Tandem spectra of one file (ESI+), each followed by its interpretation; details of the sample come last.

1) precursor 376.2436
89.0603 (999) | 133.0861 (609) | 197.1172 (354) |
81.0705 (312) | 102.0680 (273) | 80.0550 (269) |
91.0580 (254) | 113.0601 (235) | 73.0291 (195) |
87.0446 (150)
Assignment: Small ions: 113.0601 C6H9O2+, 89.0603 C4H9O2+, 87.0446 C4H7O2+, 81.0705 C6H9+, 73.0291 C3H5O2+. Often a marker: 89.0603 (polyethylene glycol unit); isomers are possible. tR 420 s.

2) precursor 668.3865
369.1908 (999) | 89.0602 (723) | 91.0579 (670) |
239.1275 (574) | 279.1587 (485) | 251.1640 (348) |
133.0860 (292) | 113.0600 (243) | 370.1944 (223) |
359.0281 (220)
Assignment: Small ions: 113.0600 C6H9O2+, 89.0602 C4H9O2+. Often a marker: 89.0602 (polyethylene glycol unit); isomers are possible. tR 453 s.

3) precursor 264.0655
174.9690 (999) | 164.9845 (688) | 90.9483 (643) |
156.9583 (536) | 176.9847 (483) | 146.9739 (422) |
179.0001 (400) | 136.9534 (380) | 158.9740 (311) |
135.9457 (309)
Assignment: Reads as iron adduct ion (FeC10H19NO2Na+). (p = 0.87). tR 454 s.

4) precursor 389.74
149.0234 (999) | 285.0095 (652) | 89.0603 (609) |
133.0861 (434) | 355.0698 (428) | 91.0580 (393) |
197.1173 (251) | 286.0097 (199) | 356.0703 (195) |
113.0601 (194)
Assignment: Small ions: 113.0601 C6H9O2+, 89.0603 C4H9O2+. Often a marker: 89.0603 (polyethylene glycol unit); isomers are possible. tR 433 s.

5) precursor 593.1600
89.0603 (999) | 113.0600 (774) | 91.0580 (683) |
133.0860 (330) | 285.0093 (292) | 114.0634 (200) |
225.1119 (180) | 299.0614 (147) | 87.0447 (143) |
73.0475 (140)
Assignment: Small ions: 113.0600 C6H9O2+, 89.0603 C4H9O2+, 87.0447 C4H7O2+. Often a marker: 89.0603 (polyethylene glycol unit); isomers are possible. tR 432 s.

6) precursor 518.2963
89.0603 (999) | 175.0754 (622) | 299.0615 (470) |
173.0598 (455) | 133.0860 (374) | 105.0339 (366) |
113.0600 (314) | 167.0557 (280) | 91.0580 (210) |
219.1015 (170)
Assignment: Small ions: 113.0600 C6H9O2+, 89.0603 C4H9O2+. Often a marker: 89.0603 (polyethylene glycol unit); isomers are possible. tR 427 s.

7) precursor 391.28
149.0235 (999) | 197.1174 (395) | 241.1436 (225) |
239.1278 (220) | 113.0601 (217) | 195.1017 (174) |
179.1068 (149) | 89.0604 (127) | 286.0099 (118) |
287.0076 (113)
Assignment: Small ions: 113.0601 C6H9O2+, 89.0604 C4H9O2+. tR 458 s.

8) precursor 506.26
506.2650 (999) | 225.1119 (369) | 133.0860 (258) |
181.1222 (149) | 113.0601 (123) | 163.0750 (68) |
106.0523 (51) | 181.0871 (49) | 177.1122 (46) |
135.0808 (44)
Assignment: Small ions: 135.0808 C9H11O+, 113.0601 C6H9O2+. tR 418 s.

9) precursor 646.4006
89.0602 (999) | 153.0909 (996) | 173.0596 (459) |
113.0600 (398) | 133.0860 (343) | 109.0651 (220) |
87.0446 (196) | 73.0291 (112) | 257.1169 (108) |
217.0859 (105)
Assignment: Small ions: 113.0600 C6H9O2+, 109.0651 C7H9O+, 89.0602 C4H9O2+, 87.0446 C4H7O2+, 73.0291 C3H5O2+. Often a marker: 89.0602 (polyethylene glycol unit); isomers are possible. tR 421 s.

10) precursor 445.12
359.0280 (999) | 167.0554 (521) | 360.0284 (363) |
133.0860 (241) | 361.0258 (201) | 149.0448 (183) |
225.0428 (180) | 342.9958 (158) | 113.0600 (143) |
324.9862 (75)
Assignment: Reads as siloxane background ion. (p = 0.95). tR 425 s.

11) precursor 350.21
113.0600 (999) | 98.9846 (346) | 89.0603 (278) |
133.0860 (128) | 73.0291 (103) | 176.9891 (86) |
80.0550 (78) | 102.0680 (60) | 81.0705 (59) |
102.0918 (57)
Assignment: Small ions: 113.0600 C6H9O2+, 102.0918 C5H12NO+, 89.0603 C4H9O2+, 81.0705 C6H9+, 73.0291 C3H5O2+. Often a marker: 89.0603 (polyethylene glycol unit); isomers are possible. tR 422 s.

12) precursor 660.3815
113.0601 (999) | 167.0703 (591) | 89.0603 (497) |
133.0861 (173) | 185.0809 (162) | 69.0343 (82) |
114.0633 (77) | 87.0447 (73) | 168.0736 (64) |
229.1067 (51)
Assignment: Small ions: 113.0601 C6H9O2+, 89.0603 C4H9O2+, 87.0447 C4H7O2+, 69.0343 C4H5O+. Often a marker: 89.0603 (polyethylene glycol unit); isomers are possible. tR 449 s.

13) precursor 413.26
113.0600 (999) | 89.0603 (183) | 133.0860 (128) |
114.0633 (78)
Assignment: Small ions: 113.0600 C6H9O2+, 89.0603 C4H9O2+. Often a marker: 89.0603 (polyethylene glycol unit); isomers are possible. tR 451 s.

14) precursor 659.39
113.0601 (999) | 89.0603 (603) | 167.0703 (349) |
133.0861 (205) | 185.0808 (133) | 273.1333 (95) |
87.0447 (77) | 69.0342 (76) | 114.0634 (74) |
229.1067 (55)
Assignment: Small ions: 113.0601 C6H9O2+, 89.0603 C4H9O2+, 87.0447 C4H7O2+, 69.0342 C4H5O+. Often a marker: 89.0603 (polyethylene glycol unit); isomers are possible. tR 437 s.

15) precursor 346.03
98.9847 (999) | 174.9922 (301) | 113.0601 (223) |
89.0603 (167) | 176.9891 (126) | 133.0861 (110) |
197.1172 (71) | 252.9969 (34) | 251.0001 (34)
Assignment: Small ions: 113.0601 C6H9O2+, 89.0603 C4H9O2+. Often a marker: 89.0603 (polyethylene glycol unit); isomers are possible. tR 450 s.

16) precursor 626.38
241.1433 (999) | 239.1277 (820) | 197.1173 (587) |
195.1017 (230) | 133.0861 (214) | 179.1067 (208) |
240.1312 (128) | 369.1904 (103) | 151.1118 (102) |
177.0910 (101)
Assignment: No confident match or formula. tR 459 s.

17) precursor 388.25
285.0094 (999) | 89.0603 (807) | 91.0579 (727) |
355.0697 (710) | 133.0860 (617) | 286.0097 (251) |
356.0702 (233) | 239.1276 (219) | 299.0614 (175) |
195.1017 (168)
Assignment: Reads as magnesium adduct ion (MgC14H37N4O5Na+). (p = 0.85). tR 436 s.

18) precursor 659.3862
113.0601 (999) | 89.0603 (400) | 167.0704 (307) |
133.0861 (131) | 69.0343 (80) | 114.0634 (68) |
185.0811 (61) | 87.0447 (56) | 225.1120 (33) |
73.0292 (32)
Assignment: Small ions: 113.0601 C6H9O2+, 89.0603 C4H9O2+, 87.0447 C4H7O2+, 69.0343 C4H5O+. Often a marker: 89.0603 (polyethylene glycol unit); isomers are possible. tR 460 s.

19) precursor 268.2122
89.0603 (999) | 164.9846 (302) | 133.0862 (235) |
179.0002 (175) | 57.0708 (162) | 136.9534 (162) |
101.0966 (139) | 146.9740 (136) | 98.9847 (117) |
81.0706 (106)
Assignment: Small ions: 57.0708 C4H9+. tR 457 s.

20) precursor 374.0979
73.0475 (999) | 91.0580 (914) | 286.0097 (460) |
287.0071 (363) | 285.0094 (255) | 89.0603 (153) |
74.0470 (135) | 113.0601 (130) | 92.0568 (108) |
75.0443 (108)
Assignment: Reads as metal adduct ion. (p = 0.53). tR 450 s.

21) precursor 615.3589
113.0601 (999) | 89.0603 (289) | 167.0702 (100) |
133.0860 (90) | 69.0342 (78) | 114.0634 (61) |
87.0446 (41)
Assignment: Small ions: 113.0601 C6H9O2+, 89.0603 C4H9O2+, 69.0342 C4H5O+. Often a marker: 89.0603 (polyethylene glycol unit); isomers are possible. tR 435 s.

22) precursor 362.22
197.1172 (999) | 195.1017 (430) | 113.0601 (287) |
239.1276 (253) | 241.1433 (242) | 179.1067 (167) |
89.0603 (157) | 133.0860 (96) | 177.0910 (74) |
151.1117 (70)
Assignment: Small ions: 113.0601 C6H9O2+, 89.0603 C4H9O2+. Often a marker: 89.0603 (polyethylene glycol unit); isomers are possible. tR 418 s.

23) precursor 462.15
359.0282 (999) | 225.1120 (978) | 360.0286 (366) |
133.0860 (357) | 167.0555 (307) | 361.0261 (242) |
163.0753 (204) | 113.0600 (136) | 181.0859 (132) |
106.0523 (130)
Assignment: Reads as siloxane background ion. (p = 0.95). tR 427 s.

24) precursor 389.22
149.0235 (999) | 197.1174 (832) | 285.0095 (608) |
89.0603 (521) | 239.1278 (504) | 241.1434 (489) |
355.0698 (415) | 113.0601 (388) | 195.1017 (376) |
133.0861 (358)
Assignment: Small ions: 113.0601 C6H9O2+, 89.0603 C4H9O2+. Often a marker: 89.0603 (polyethylene glycol unit); isomers are possible. tR 461 s.

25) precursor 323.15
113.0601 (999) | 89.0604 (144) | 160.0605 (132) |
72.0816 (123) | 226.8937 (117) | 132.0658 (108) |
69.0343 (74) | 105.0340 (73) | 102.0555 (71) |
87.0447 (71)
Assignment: Small ions: 132.0658 C5H10NO3+, 113.0601 C6H9O2+, 102.0555 C4H8NO2+, 89.0604 C4H9O2+, 87.0447 C4H7O2+, 72.0816 C4H10N+, 69.0343 C4H5O+. tR 463 s.

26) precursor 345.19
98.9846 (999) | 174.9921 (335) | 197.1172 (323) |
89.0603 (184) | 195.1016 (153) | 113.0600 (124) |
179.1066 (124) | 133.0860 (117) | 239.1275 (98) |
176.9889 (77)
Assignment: Small ions: 113.0600 C6H9O2+, 89.0603 C4H9O2+. Often a marker: 89.0603 (polyethylene glycol unit); isomers are possible. tR 418 s.

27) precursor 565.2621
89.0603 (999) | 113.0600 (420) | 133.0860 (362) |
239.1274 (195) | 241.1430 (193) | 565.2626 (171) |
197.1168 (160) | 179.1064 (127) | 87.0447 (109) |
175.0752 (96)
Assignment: Small ions: 113.0600 C6H9O2+, 89.0603 C4H9O2+, 87.0447 C4H7O2+. Often a marker: 89.0603 (polyethylene glycol unit); isomers are possible. tR 445 s.

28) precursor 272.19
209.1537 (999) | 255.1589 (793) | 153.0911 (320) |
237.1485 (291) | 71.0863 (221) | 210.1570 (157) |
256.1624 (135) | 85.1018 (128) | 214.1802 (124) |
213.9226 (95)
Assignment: Small ions: 85.1018 C6H13+, 71.0863 C5H11+. tR 447 s.

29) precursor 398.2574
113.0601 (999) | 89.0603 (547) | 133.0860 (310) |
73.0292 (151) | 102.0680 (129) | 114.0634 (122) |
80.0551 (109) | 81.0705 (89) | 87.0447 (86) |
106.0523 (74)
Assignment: Small ions: 113.0601 C6H9O2+, 89.0603 C4H9O2+, 87.0447 C4H7O2+, 81.0705 C6H9+, 73.0292 C3H5O2+. Often a marker: 89.0603 (polyethylene glycol unit); isomers are possible. tR 434 s.

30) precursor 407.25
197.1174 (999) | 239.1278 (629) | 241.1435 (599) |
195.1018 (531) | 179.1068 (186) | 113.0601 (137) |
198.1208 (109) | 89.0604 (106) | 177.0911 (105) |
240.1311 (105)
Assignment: Small ions: 113.0601 C6H9O2+, 89.0604 C4H9O2+. tR 459 s.

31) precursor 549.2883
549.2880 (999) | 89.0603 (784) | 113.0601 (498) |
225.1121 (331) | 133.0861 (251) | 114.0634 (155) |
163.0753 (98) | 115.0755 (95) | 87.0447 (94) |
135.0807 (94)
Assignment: Small ions: 113.0601 C6H9O2+, 89.0603 C4H9O2+, 87.0447 C4H7O2+. Often a marker: 89.0603 (polyethylene glycol unit); isomers are possible. tR 452 s.

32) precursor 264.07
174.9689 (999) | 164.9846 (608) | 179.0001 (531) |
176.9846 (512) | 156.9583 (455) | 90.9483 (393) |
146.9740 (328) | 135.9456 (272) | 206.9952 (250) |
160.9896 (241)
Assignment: Reads as iron adduct ion (FeC7H20N4OS+). (p = 0.83). tR 442 s.

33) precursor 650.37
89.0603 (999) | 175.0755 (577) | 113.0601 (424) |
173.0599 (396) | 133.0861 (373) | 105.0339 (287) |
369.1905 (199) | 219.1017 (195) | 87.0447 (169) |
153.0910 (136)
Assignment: Small ions: 113.0601 C6H9O2+, 89.0603 C4H9O2+, 87.0447 C4H7O2+. Often a marker: 89.0603 (polyethylene glycol unit); isomers are possible. tR 428 s.

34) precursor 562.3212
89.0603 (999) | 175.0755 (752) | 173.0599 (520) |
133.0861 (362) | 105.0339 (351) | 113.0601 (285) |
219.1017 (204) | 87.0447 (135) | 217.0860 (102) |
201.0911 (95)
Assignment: Small ions: 113.0601 C6H9O2+, 89.0603 C4H9O2+, 87.0447 C4H7O2+. Often a marker: 89.0603 (polyethylene glycol unit); isomers are possible. tR 443 s.

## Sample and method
Organism: Theonella swinhoei
Instrument: Q Exactive
Study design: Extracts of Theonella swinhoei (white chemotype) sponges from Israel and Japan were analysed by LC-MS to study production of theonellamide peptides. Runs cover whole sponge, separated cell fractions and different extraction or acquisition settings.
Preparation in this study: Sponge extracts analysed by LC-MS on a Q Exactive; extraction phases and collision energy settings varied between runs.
Title: Theonella swinhoei (white chemotype)
